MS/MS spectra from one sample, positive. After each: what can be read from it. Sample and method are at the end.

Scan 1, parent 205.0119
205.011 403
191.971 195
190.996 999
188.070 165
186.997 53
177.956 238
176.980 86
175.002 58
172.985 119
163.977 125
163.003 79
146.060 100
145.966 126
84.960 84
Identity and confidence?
Reads as inorganic or metal-containing ion. This scan alone may not settle the call. Estimated probability 0.78. Retention time: 273 s.

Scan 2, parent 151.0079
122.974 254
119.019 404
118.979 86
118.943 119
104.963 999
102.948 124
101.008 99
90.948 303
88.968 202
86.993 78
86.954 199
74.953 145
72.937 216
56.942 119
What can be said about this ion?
Reads as inorganic or metal-containing ion. Estimated probability 0.80. Retention time: 273 s.

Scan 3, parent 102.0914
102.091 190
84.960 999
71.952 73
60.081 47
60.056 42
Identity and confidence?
Best ion formula, uncertain: C5H12NO+. May be an in-source fragment. Some main peaks are unassigned, so the spectrum may be mixed. Retention time: 272 s.

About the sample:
Sample origin: Mus musculus
Mass spectrometer: Q Exactive HF
Sample: material: pancreatic islets
Title: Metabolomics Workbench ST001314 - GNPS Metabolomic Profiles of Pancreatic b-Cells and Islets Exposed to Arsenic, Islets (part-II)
